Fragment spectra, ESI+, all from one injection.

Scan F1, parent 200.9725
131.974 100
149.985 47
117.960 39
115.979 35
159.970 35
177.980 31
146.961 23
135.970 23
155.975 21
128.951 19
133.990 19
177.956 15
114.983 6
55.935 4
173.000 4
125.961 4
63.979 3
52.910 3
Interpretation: Reads as inorganic or metal-containing ion. (p = 0.80). Eluted at 471 s.

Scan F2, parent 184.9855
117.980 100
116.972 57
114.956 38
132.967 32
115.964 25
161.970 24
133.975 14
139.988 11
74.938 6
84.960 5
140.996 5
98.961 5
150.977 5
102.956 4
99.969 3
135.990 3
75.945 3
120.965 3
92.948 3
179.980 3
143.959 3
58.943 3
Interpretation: Reads as inorganic or metal-containing ion. (p = 0.80). Eluted at 481 s.

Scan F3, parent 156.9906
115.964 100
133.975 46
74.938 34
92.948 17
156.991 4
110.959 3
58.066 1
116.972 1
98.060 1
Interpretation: Reads as inorganic or metal-containing ion. (p = 0.80). Eluted at 481 s.

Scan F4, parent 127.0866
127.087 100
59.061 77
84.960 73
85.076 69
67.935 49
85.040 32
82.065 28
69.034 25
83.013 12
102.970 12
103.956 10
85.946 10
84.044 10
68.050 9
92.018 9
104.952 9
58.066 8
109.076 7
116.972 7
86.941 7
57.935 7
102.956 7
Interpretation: Ion C6H11N2O+, likely [M+H]+ of C6H10N2O; structure open. (p = 0.86). Eluted at 473 s.
Ranked candidates for C6H10N2O [M+H]+: 2,4-dimethyl-4,5-dihydro-1H-pyrimidin-6-one, CC1=NC(C)CC(=O)N1, p=0.40; 1,4-dimethyl-4,5-dihydropyrimidin-6-one, CC1CC(=O)N(C)C=N1, p=0.05; none of these, p=0.55
Peak formulas, by exact mass: 127.087: precursor; 109.076: C6H9N2+; 85.076: C4H9N2+; 85.040: C3H5N2O+; 84.044: C4H6NO+; 82.065: C5H8N+; 69.034: C4H5O+; 68.050: C4H6N+; 59.061: C2H7N2+; 58.066: C3H8N+

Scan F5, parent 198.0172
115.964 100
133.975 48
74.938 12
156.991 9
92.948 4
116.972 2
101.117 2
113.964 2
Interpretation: Reads as inorganic or metal-containing ion. (p = 0.80). Eluted at 480 s.

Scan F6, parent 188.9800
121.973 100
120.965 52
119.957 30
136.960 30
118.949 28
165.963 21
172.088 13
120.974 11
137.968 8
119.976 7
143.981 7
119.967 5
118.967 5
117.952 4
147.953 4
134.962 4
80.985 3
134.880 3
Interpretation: Reads as inorganic or metal-containing ion. (p = 0.80). Eluted at 470 s.

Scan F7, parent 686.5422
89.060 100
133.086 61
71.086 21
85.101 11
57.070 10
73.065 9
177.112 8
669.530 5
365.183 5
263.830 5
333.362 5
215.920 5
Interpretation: [M+NH4]+ of C35H72O11; a weak lead is CCCCCCCCCCCCCCCOCCOCCOCCOCCOCCOCCOCCOCCOCCOCCO or something close to it. (p = 0.52). Eluted at 477 s.
Ranked candidates for C35H72O11 [M+NH4]+: CCCCCCCCCCCCCCCOCCOCCOCCOCCOCCOCCOCCOCCOCCOCCO, p=0.40; none of these, p=0.60
Peak formulas, by exact mass: 365.183: C16H29O9+; 177.112: C8H17O4+; 133.086: C6H13O3+; 89.060: C4H9O2+; 85.101: C6H13+; 73.065: C4H9O+; 71.086: C5H11+; 57.070: C4H9+

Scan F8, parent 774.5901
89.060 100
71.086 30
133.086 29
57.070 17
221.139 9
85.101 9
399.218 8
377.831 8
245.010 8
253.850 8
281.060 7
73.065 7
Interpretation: [M+NH4]+ of C39H80O13; a weak lead is CCCCCCCCCCCCCCCOCCOCCOCCOCCOCCOCCOCCOCCOCCOCCOCCOCCO or something close to it. (p = 0.52). Eluted at 474 s.
Ranked candidates for C39H80O13 [M+NH4]+: CCCCCCCCCCCCCCCOCCOCCOCCOCCOCCOCCOCCOCCOCCOCCOCCOCCO, p=0.41; CCCCCCCCCCCCCOCCOCCOCCOCCOCCOCCOCCOCCOCCOCCOCCOCCOCC, p=0.05; none of these, p=0.54
Peak formulas, by exact mass: 221.139: C10H21O5+; 133.086: C6H13O3+; 89.060: C4H9O2+; 85.101: C6H13+; 73.065: C4H9O+; 71.086: C5H11+; 57.070: C4H9+

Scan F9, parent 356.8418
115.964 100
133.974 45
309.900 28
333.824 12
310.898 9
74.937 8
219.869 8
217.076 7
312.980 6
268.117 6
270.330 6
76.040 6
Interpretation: Reads as inorganic or metal-containing ion. (p = 0.80). Eluted at 471 s.

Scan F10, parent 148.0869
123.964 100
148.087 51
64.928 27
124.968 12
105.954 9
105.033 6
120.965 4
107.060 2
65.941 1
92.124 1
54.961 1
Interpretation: The ion is C8H10N3+. This scan alone may not settle the call. Much of the strong signal is not assigned to this ion. Eluted at 479 s.

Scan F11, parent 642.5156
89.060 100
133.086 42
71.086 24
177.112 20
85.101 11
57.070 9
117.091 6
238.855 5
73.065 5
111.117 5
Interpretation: [M+NH4]+ of C33H68O10; a weak lead is CCCCCCCCCCCCCCCOCCOCCOCCOCCOCCOCCOCCOCCOCCO or something close to it. (p = 0.59). Eluted at 478 s.
Ranked candidates for C33H68O10 [M+NH4]+: CCCCCCCCCCCCCCCOCCOCCOCCOCCOCCOCCOCCOCCOCCO, p=0.59; none of these, p=0.41
Peak formulas, by exact mass: 177.112: C8H17O4+; 133.086: C6H13O3+; 117.091: C6H13O2+; 111.117: C8H15+; 89.060: C4H9O2+; 85.101: C6H13+; 73.065: C4H9O+; 71.086: C5H11+; 57.070: C4H9+

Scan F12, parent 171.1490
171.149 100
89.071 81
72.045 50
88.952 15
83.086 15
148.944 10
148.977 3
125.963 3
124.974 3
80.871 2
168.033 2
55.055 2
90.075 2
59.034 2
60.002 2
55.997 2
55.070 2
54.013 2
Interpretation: [M+H]+ of C9H18N2O; best candidate, uncertain: 3-Cyclohexyl-1,1-dimethylurea, CN(C)C(=O)NC1CCCCC1. This scan alone may not settle the call. (p = 0.52). Eluted at 474 s.
Ranked candidates for C9H18N2O [M+H]+: 3-Cyclohexyl-1,1-dimethylurea, CN(C)C(=O)NC1CCCCC1, p=0.52; none of these, p=0.48
Peak formulas, by exact mass: 171.149: precursor; 89.071: C3H9N2O+; 83.086: C6H11+; 72.045: C3H6NO+

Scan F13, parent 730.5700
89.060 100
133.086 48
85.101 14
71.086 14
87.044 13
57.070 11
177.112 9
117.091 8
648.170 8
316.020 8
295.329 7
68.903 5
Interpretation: [M+NH4]+ of C37H76O12; a weak lead is CCCCCCCCCCCCCCCOCCOCCOCCOCCOCCOCCOCCOCCOCCOCCOCCO or something close to it. (p = 0.53). Eluted at 476 s.
Ranked candidates for C37H76O12 [M+NH4]+: CCCCCCCCCCCCCCCOCCOCCOCCOCCOCCOCCOCCOCCOCCOCCOCCO, p=0.53; none of these, p=0.47
Peak formulas, by exact mass: 177.112: C8H17O4+; 133.086: C6H13O3+; 117.091: C6H13O2+; 89.060: C4H9O2+; 87.044: C4H7O2+; 85.101: C6H13+; 71.086: C5H11+; 57.070: C4H9+

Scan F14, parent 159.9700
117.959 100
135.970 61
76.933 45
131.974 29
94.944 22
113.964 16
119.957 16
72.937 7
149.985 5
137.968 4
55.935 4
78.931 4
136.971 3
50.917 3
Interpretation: Reads as inorganic or metal-containing ion. (p = 0.80). Eluted at 470 s.

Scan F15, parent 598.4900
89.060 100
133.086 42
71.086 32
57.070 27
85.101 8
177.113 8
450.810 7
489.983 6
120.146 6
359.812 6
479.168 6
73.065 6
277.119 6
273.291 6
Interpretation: [M+NH4]+ of C31H64O9; a weak lead is CCCCCCCCCCCCCCCOCCOCCOCCOCCOCCOCCOCCOCCO or something close to it. Likely class: Organooxygen compounds. (p = 0.62). Eluted at 479 s.
Ranked candidates for C31H64O9 [M+NH4]+: CCCCCCCCCCCCCCCOCCOCCOCCOCCOCCOCCOCCOCCO, p=0.62; none of these, p=0.38
Peak formulas, by exact mass: 85.101: C6H13+; 73.065: C4H9O+; 71.086: C5H11+; 57.070: C4H9+

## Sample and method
Instrument: Q Exactive
Study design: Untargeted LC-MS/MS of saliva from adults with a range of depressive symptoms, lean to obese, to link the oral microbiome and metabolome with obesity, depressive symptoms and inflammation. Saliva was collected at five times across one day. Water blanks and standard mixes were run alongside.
Sample metadata: run type: blank
Title: SEED - Saliva Dataset
Keywords: saliva, human, SEED
MassIVE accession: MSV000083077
